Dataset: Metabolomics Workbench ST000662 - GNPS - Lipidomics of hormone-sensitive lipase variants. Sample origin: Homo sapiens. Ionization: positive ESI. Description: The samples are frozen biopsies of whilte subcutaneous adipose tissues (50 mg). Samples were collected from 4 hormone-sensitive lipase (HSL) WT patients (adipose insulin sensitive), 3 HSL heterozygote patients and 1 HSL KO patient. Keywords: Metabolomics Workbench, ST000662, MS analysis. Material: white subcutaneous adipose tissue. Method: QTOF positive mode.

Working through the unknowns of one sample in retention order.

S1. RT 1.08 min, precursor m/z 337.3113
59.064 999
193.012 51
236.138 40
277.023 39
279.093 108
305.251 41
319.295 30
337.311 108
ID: Tentative composition C22H41O2+. A better scan would help confirm this. Some main peaks are unassigned, so the spectrum may be mixed.

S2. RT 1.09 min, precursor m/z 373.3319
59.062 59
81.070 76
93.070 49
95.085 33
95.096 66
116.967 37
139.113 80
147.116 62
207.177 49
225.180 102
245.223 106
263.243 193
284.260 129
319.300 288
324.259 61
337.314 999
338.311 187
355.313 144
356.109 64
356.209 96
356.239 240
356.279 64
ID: Losses from the precursor: 3 H2O to 319.300. Tentative composition C22H45O4+. A better scan would help confirm this.

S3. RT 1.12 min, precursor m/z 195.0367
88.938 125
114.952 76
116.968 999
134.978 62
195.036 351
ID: Likely inorganic or metal-containing ion. Confidence 0.80.

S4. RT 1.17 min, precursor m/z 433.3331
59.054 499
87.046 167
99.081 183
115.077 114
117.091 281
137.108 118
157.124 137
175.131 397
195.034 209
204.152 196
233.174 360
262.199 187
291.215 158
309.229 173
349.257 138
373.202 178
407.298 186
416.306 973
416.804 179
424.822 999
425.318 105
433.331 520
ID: Losses from the precursor: NH3 to 416.306. Fragments with one fitting formula: 137.108 C8H13N2+, 99.081 C6H11O+.

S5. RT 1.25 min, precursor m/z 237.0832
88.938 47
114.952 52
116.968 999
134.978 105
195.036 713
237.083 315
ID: Probably not a sample metabolite as such: calcium adduct ion, CaC8H21O3S+. Confidence 0.93.

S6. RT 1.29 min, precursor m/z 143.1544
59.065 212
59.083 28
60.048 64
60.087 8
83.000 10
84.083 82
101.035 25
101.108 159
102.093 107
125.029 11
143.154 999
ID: Losses from the precursor: C3H6 to 101.108. Tentative composition C8H19N2+. This spectrum alone may not be enough to confirm it.

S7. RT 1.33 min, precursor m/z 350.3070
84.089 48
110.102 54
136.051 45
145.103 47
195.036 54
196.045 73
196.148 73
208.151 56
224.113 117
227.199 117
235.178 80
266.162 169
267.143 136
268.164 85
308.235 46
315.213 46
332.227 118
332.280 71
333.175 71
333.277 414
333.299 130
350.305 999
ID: Tentative composition C22H40NO2+. A better scan would help confirm this.

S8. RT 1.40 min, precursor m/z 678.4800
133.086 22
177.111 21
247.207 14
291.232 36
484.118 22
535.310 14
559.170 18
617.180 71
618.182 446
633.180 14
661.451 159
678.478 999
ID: Tentative composition C35H68NO11+.

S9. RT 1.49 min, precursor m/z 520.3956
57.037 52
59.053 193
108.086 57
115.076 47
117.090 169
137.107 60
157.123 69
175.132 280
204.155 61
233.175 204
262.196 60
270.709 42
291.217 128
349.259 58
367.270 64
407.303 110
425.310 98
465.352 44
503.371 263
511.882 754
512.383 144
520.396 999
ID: Losses from the precursor: NH3 to 503.371. Fragments with one fitting formula: 157.123 C9H17O2+, 115.076 C6H11O2+.

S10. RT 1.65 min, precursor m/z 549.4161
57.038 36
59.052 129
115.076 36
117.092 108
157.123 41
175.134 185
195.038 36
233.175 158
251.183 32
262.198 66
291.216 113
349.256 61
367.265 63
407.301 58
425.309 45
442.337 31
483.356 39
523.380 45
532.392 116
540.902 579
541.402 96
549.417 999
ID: Losses from the precursor: NH3 to 532.392. Fragments with one fitting formula: 157.123 C9H17O2+, 117.092 C6H13O2+, 115.076 C6H11O2+.

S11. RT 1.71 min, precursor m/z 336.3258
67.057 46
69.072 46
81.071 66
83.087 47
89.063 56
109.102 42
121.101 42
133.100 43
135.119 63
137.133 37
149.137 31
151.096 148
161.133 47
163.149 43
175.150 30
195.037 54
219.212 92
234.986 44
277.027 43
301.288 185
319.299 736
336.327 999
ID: Losses from the precursor: NH3 to 319.299, H2O + NH3 to 301.288. Tentative composition C22H42NO+. Confidence 0.88.

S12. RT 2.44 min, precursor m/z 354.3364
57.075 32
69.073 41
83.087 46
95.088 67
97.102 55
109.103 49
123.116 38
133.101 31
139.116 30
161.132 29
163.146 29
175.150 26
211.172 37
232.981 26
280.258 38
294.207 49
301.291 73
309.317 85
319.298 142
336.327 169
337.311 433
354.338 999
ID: Losses from the precursor: NH3 to 337.311, H2O to 336.327, CH3NO to 309.317. Formula candidates: C22H44NO2+ 0.96. If right, neutral C22H43NO2, [M+H]+. If C22H44NO2+: peaks explained: 337.311 C22H41O2+, 336.327 C22H42NO+, 319.298 C22H39O+.

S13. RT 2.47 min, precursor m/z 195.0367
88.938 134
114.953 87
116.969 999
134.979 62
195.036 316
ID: Likely inorganic or metal-containing ion. Confidence 0.80.

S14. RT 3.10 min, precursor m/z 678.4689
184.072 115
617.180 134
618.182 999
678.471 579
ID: Tentative composition C35H69NO9P+. Some main peaks are unassigned, so the spectrum may be mixed.

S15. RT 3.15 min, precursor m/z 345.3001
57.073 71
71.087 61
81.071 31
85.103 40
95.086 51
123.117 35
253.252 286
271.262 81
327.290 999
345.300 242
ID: Losses from the precursor: H2O to 327.290. Probably MG 17:0, C20H40O4, as [M+H]+. Confidence 0.76.

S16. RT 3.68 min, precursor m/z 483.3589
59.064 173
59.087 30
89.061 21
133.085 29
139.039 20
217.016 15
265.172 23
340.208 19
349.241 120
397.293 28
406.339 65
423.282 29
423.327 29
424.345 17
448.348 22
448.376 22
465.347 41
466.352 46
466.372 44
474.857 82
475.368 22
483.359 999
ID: Fragments with one fitting formula: 139.039 C7H7O3+, 89.061 C4H9O2+.

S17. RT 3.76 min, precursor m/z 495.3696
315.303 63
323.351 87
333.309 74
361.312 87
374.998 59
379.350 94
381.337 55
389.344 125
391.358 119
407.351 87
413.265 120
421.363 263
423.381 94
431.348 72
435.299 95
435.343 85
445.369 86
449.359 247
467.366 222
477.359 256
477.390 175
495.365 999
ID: Losses from the precursor: H2O to 477.359.

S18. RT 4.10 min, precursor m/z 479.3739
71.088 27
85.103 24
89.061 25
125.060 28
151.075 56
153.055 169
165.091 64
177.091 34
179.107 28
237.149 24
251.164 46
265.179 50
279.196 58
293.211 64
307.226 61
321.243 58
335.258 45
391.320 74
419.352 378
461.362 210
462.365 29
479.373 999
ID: Losses from the precursor: H2O to 461.362, C2H4O2 to 419.352. Fragments: 461.362 C29H49O4+, 419.352 C27H47O3+, 391.320 C25H43O3+, 153.055 C8H9O3+. C29H51O5+; most likely C29H50O5 as [M+H]+. No structure assigned. Confidence 0.84.

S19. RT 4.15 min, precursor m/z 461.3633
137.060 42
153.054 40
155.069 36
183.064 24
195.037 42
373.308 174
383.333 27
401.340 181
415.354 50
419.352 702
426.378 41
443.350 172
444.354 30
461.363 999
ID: Losses from the precursor: C2H2O to 419.352. C29H49O4+; most likely C29H48O4 as [M+H]+. No structure assigned. A better scan would help confirm this. Confidence 0.74.

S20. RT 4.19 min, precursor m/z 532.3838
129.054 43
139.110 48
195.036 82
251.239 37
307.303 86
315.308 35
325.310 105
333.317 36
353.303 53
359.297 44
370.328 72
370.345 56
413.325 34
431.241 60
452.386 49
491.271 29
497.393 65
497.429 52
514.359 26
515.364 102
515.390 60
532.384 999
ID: Unassigned.

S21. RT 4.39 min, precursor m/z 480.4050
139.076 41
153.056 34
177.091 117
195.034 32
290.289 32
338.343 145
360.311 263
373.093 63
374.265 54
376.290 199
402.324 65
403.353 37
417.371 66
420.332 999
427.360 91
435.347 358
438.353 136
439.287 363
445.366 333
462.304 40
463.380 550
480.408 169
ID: Losses from the precursor: NH3 to 463.380, C2H7N to 435.347.

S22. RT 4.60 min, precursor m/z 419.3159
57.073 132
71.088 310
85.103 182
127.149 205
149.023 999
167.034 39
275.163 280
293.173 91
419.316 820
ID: [M+H]+ of C26H42O4; probably Diisononyl phthalate, CC(C)CCCCCCOC(=O)c1ccccc1C(=O)OCCCCCCC(C)C or a near isomer. Likely class: Benzene and substituted derivatives. Confidence 0.88.
Candidates for C26H42O4 [M+H]+, with the chance of each: Diisononyl phthalate, CC(C)CCCCCCOC(=O)c1ccccc1C(=O)OCCCCCCC(C)C: 38% | Bis(3,5,5-trimethylhexyl) phthalate, CC(CCOC(=O)c1ccccc1C(=O)OCCC(C)CC(C)(C)C)CC(C)(C)C: 8% | not listed: 54%
